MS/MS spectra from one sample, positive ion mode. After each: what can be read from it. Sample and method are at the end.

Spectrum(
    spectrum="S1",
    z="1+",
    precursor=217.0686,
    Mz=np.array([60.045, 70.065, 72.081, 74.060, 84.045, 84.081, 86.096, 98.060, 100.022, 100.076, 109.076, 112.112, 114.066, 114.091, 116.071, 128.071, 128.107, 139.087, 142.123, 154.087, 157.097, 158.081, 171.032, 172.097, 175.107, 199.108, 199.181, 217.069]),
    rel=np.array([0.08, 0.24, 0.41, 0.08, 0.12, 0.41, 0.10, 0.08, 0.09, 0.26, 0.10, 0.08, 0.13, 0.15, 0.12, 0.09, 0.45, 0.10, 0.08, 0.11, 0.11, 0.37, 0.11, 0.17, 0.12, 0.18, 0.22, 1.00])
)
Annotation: Small ions: 114.066 C4H8N3O+, 109.076 C6H9N2+, 98.060 C5H8NO+, 84.045 C4H6NO+, 74.060 C3H8NO+, 70.065 C4H8N+, 60.045 C2H6NO+. tR 19 s.

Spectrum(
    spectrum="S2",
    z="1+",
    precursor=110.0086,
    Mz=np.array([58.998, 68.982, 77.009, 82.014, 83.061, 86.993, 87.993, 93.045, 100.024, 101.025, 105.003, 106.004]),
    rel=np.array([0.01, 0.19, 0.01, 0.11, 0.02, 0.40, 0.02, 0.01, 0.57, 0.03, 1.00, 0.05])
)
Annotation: Likely magnesium adduct ion: MgC3H4NO2+. Confidence 0.96. tR 14 s.

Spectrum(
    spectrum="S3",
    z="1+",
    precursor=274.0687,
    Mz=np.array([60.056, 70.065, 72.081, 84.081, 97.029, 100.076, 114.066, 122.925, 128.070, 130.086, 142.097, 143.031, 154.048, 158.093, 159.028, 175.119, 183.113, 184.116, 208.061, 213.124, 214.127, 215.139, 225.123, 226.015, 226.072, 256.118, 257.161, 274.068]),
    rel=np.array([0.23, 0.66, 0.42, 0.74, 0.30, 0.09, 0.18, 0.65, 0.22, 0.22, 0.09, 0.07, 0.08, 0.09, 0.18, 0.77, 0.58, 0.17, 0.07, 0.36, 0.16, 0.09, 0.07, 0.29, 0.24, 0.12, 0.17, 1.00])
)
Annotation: Best ion formula, uncertain: C12H13NNaO5+. Another ion of the same compound would help confirm this. tR 17 s.

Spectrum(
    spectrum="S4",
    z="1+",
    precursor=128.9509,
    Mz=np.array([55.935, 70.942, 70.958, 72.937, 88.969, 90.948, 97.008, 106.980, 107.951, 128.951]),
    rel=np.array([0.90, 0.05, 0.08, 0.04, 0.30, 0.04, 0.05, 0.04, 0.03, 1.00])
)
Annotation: Likely inorganic or metal-containing ion. Confidence 0.80. tR 4 s.

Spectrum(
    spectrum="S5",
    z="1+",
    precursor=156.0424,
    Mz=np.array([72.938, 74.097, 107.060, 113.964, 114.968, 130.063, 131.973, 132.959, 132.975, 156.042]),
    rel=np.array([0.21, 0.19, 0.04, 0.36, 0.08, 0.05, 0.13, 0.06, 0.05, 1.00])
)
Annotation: Likely inorganic or metal-containing ion. A better scan would help confirm this. Confidence 0.76. tR 3 s.

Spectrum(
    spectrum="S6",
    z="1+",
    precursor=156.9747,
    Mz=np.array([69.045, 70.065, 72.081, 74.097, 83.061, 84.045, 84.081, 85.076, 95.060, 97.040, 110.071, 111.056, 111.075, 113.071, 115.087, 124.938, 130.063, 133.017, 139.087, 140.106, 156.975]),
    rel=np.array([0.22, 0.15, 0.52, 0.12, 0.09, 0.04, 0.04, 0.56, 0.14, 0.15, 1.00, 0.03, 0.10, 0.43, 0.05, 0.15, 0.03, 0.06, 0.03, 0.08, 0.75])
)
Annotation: Not annotated. tR 14 s.

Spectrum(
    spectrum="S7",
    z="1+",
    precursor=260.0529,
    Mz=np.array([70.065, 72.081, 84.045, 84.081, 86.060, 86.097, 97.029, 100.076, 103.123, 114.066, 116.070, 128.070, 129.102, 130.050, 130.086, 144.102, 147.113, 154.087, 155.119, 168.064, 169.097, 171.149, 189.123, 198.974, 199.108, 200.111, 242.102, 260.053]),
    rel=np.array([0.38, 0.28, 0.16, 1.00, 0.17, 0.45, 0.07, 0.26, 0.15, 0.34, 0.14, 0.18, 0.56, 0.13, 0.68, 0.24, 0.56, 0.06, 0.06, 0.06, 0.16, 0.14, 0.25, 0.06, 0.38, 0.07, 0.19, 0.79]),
    ion=["C4H8N+", "C4H10N+", "C4H6NO+", "C5H10N+", "C4H8NO+", "C5H12N+", "C5H5O2+", "C5H10NO+", "", "", "C5H10NO2+", "C6H10NO2+", "", "C5H8NO3+", "C6H12NO2+", "", "", "", "", "", "", "", "", "", "", "", "", "precursor"]
)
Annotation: Best ion formula, uncertain: C6H15NO8P+. The call may need more than this one scan. Confidence 0.79. tR 16 s.
Chance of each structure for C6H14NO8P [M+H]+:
0.52 glycero-3-phosphoserine, NC(COP(=O)(O)OCC(O)CO)C(=O)O
0.03 NC(COP(=O)(O)OC(CO)CO)C(=O)O
0.45 other

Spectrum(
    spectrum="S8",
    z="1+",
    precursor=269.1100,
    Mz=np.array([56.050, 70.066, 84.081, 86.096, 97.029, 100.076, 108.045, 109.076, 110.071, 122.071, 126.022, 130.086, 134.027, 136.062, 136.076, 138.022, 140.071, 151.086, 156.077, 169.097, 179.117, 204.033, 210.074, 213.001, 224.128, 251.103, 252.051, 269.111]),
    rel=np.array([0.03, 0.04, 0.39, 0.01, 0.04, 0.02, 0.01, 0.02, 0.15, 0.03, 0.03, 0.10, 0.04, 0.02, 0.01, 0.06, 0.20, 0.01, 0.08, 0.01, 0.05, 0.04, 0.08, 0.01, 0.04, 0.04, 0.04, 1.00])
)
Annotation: Small ions: 140.071 C7H10NO2+, 136.062 C5H6N5+, 130.086 C6H12NO2+, 109.076 C6H9N2+, 100.076 C5H10NO+, 97.029 C5H5O2+, 84.081 C5H10N+, 70.066 C4H8N+, 56.050 C3H6N+. tR 19 s.

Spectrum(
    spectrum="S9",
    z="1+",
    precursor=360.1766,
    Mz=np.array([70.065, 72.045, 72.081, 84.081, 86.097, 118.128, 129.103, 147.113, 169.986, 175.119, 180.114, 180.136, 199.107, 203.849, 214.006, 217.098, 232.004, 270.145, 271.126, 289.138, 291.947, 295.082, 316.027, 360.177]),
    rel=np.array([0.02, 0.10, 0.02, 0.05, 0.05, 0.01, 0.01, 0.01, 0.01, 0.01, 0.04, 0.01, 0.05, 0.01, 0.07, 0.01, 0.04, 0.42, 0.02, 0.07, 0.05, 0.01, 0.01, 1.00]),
    ion=["C4H8N+", "C3H6NO+", "C4H10N+", "C5H10N+", "C5H12N+", "", "", "", "", "", "C9H14N3O+", "", "C9H15N2O3+", "", "", "", "", "C12H20N3O4+", "", "", "", "", "", "precursor"]
)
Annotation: Best ion formula, uncertain: C15H26N3O7+. The call may need more than this one scan. Confidence 0.53. tR 15 s.

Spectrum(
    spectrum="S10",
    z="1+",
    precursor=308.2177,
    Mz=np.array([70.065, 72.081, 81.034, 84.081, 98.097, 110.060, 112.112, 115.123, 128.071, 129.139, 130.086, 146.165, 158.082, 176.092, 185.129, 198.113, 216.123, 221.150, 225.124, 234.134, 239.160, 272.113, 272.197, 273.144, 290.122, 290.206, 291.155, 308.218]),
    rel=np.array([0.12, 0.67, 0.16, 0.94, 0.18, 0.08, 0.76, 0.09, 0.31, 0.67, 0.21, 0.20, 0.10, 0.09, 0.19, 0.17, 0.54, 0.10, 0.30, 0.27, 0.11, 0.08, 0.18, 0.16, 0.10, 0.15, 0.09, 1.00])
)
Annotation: Losses from the precursor: H2O to 290.206, 2 H2O to 272.197, C6H10O5 to 146.165. Small ions: 146.165 C7H20N3+, 130.086 C6H12NO2+, 129.139 C7H17N2+, 115.123 C6H15N2+, 112.112 C7H14N+, 98.097 C6H12N+, 84.081 C5H10N+, 81.034 C5H5O+, 72.081 C4H10N+, 70.065 C4H8N+. tR 18 s.

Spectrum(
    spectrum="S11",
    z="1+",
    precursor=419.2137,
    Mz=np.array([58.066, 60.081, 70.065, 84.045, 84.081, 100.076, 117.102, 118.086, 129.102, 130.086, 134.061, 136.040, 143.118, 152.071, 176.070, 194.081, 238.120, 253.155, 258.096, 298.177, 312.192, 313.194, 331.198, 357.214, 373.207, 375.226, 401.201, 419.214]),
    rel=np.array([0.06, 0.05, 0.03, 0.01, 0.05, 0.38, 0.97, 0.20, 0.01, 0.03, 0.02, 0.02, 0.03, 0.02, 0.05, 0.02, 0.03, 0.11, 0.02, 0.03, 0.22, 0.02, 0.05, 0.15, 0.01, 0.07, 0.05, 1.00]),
    ion=["C3H8N+", "C3H10N+", "", "", "C5H10N+", "C5H10NO+", "C5H13N2O+", "C5H12NO2+", "", "", "", "", "", "", "C10H10NO2+", "", "", "C13H21N2O3+", "", "", "C15H26N3O4+", "", "C14H27N4O5+", "C16H29N4O5+", "", "C16H31N4O6+", "", "precursor"]
)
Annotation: Best ion formula, uncertain: C17H31N4O8+. Confidence 0.66. tR 20 s.

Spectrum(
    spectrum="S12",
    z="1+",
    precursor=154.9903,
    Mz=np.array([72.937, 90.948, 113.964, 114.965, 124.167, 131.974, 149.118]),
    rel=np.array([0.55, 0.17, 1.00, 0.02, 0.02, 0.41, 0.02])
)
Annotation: Likely inorganic or metal-containing ion. Confidence 0.80. tR 12 s.

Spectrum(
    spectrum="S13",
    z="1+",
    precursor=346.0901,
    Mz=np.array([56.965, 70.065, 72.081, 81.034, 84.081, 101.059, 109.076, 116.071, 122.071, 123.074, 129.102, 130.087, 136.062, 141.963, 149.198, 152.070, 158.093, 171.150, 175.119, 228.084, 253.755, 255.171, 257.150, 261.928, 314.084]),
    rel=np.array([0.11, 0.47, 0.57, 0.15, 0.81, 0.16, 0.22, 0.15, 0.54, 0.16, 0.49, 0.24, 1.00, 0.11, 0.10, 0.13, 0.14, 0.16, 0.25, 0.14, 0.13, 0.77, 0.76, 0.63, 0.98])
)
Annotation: Small ions: 136.062 C5H6N5+, 130.087 C6H12NO2+, 129.102 C6H13N2O+, 122.071 C6H8N3+, 116.071 C5H10NO2+, 109.076 C6H9N2+, 84.081 C5H10N+, 81.034 C5H5O+, 72.081 C4H10N+, 70.065 C4H8N+. tR 15 s.

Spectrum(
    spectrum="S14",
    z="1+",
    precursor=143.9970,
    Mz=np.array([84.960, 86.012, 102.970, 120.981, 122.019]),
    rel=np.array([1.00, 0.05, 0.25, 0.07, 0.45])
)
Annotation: Likely inorganic or metal-containing ion. Confidence 0.80. tR 8 s.

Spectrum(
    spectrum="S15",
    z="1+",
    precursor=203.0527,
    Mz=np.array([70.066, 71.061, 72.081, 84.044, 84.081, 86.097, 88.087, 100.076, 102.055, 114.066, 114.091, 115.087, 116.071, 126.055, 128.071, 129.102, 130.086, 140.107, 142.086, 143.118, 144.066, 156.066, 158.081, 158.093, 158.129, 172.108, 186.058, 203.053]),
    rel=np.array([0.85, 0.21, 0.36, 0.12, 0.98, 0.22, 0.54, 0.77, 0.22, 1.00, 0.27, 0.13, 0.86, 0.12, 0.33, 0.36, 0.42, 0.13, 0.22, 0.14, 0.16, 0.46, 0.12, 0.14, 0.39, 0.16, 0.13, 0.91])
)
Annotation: Small ions: 126.055 C6H8NO2+, 84.044 C4H6NO+, 71.061 C3H7N2+. tR 18 s.

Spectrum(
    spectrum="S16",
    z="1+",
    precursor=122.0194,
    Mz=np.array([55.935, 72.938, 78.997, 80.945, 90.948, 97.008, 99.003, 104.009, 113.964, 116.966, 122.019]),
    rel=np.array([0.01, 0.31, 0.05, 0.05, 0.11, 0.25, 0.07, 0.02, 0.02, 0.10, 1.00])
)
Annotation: Likely magnesium adduct ion: MgC3H7O2Na+. A better scan would help confirm this. Confidence 0.64. tR 7 s.

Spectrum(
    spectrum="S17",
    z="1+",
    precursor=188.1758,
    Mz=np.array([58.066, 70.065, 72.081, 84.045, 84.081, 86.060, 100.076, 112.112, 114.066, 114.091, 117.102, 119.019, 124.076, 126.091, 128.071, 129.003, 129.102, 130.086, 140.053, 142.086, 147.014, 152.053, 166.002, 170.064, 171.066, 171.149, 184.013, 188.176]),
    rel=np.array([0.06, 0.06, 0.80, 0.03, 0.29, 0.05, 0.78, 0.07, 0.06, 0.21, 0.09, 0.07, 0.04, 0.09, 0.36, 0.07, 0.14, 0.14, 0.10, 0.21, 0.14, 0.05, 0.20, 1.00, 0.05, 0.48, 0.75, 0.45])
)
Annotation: [M+H]+ of C9H21N3O, probably N1-Acetylspermidine, CC(=O)NCCCNCCCCN. tR 18 s.

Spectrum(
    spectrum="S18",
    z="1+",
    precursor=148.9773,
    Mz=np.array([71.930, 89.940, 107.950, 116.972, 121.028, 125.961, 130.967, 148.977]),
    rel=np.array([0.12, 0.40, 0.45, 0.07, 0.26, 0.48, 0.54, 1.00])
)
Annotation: Likely inorganic or metal-containing ion. Confidence 0.80. tR 7 s.

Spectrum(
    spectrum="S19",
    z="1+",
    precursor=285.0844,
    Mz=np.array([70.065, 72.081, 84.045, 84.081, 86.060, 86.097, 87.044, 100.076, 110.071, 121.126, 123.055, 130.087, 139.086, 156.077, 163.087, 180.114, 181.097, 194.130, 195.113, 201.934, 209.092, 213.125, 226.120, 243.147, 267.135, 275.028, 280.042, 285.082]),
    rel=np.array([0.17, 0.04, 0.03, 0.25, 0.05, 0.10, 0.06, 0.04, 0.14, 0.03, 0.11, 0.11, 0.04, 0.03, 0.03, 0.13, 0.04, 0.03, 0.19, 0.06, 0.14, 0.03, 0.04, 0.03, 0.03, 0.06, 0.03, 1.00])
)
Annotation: Small ions: 156.077 C6H10N3O2+, 130.087 C6H12NO2+, 123.055 C6H7N2O+, 110.071 C5H8N3+, 87.044 C4H7O2+, 86.097 C5H12N+, 86.060 C4H8NO+, 84.081 C5H10N+, 84.045 C4H6NO+, 72.081 C4H10N+, 70.065 C4H8N+. tR 17 s.

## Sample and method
Species: Mus musculus
Mass spectrometer: Q Exactive
Study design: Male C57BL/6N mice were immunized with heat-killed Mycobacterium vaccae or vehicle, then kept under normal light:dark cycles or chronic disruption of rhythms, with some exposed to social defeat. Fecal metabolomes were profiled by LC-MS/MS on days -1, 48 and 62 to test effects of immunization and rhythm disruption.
Latitude and longitude as deposited: 40.10 N, 107.25 W
Material: feces
Social defeat: SD
Setting: normal light:dark cycle
Time: day -1
Method: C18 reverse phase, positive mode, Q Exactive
Strain: C57BL/6N
Treatment: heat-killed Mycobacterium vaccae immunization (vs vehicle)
Data set: ONR Primary - Stool
Accession: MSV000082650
